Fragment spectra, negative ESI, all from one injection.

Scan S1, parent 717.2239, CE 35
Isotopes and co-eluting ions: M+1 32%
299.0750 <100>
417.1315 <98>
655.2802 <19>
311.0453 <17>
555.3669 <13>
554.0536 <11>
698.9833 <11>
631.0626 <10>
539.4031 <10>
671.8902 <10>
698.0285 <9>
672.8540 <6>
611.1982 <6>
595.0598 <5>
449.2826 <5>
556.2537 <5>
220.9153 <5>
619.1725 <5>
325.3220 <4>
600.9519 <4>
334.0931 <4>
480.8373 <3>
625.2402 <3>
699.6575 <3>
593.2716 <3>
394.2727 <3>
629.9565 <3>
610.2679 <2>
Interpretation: Tentative composition C31H41O19-. Observed at 2069 s.

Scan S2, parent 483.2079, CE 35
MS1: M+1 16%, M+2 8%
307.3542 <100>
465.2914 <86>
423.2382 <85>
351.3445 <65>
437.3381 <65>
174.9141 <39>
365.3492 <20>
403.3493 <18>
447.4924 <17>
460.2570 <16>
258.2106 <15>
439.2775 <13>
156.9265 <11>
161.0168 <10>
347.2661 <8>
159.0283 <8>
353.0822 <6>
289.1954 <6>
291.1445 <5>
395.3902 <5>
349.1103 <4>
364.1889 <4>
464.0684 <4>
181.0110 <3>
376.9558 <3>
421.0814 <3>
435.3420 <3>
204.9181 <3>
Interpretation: Ion formula C20H35O13-; adduct and structure open. This scan alone may not settle the call. Some main peaks are unassigned, so the spectrum may be mixed. Observed at 2116 s.

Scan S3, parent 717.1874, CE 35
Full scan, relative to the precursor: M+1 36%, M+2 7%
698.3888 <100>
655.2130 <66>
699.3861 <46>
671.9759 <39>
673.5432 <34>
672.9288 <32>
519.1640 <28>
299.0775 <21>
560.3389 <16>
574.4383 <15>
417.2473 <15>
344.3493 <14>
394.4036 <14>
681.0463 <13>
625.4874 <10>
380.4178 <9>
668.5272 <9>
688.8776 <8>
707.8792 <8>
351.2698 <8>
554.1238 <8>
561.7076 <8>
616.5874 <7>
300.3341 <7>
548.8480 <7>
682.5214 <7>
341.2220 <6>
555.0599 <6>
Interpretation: Tentative composition C30H37O20-. Some main peaks are unassigned, so the spectrum may be mixed. Observed at 2086 s.

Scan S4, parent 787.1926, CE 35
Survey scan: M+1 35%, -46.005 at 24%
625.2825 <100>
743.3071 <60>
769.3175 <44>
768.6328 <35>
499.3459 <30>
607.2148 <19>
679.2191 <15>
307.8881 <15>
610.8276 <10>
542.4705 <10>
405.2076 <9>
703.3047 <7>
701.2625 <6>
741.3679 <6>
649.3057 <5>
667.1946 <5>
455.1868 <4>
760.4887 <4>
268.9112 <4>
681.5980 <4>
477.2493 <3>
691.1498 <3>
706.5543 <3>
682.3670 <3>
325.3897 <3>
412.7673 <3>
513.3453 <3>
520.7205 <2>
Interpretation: Tentative composition C33H39O22-. This scan alone may not settle the call. Some main peaks are unassigned, so the spectrum may be mixed. Observed at 2143 s.

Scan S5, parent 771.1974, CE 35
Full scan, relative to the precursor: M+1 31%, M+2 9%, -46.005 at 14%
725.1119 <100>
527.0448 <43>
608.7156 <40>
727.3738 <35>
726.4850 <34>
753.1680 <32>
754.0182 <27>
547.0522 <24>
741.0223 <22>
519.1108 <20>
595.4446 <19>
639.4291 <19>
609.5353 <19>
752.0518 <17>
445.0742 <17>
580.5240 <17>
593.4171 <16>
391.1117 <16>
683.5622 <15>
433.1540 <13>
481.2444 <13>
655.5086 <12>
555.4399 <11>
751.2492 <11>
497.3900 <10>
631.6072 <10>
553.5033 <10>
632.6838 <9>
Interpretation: Tentative composition C33H39O21-. Some main peaks are unassigned, so the spectrum may be mixed. Observed at 2206 s.

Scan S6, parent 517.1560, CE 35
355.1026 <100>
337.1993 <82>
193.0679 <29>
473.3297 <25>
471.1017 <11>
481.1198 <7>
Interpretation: Tentative composition C22H29O14-. The spectrum may be mixed. Observed at 2088 s.

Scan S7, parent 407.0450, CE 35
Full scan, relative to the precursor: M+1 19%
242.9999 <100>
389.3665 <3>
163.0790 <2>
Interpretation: Tentative composition C15H17O11S-. What was isolated is the M+2 isotope of that ion. (p = 0.50). Observed at 2083 s.

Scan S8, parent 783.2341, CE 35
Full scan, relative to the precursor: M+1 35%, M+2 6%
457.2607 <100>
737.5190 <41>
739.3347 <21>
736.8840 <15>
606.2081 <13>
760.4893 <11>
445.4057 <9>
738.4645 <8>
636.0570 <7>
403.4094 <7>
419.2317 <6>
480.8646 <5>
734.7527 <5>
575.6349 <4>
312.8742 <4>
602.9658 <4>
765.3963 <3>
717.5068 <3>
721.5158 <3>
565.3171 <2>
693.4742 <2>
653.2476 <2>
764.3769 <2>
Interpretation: Tentative composition C35H43O20-. (p = 0.57). Observed at 2153 s.

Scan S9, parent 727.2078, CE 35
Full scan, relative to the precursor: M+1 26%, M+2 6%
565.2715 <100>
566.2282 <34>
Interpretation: Tentative composition C32H39O19-. This scan alone may not settle the call. Some main peaks are unassigned, so the spectrum may be mixed. Observed at 2067 s.

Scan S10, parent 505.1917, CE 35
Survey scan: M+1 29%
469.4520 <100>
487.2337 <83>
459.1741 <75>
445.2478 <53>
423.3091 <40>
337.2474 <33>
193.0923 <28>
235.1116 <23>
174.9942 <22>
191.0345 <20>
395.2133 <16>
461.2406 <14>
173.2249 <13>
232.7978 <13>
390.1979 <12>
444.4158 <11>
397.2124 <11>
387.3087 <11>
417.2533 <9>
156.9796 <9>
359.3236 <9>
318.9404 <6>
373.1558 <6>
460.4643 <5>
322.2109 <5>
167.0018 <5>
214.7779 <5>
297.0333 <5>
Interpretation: Tentative composition C20H34NaO13-. This ion alone may not settle the call. Some main peaks are unassigned, so the spectrum may be mixed. Observed at 2140 s.

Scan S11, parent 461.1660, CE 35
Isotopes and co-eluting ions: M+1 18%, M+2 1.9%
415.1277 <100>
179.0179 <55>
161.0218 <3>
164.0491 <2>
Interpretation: Tentative composition C20H29O12-. This scan alone may not settle the call. Observed at 2123 s.

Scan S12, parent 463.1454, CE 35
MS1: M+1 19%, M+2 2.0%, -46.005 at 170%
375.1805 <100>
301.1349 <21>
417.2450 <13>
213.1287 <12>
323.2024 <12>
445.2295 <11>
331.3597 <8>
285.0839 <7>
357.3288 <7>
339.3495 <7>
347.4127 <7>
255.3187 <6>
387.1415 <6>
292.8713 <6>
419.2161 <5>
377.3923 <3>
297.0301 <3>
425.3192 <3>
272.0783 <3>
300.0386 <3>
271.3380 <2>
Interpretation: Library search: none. Candidate ion formulas, none certain: C23H29O6P2- 0.09. Observed at 2064 s.

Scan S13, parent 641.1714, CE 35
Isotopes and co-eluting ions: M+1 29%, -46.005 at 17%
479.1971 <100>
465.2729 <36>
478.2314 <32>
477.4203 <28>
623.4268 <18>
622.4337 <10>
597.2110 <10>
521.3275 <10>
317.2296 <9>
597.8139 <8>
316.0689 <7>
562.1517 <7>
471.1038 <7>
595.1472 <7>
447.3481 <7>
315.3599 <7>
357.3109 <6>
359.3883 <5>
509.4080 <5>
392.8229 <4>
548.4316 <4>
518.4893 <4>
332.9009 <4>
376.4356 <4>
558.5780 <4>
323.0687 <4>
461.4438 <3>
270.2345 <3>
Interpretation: Tentative composition C28H33O17-. This scan alone may not settle the call. Some main peaks are unassigned, so the spectrum may be mixed. Observed at 2185 s.

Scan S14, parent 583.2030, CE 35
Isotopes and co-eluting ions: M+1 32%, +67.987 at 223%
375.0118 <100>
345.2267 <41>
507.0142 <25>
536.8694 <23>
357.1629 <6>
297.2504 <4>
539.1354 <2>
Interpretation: Tentative composition C27H35O14-. This scan alone may not settle the call. Some main peaks are unassigned, so the spectrum may be mixed. Observed at 2178 s.

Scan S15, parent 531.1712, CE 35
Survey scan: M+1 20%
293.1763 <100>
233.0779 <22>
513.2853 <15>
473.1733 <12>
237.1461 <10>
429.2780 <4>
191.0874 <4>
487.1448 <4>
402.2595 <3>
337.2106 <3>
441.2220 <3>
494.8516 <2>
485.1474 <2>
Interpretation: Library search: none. Candidate ion formulas, none certain: C17H32N4O13P- 0.54. The first would be C17H33N4O13P as [M-H]-. Observed at 2117 s.

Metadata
Listed for the study as a whole: Petroselinum crispum, blank sample
Acquired on: LTQ-FT (Thermo Fisher Scientific)
This injection: treatment: cultivation shelf grown, 34S labeled; cultivar: Paramount; tissue: root
Data set: LC-MS analysis of parsley
Repository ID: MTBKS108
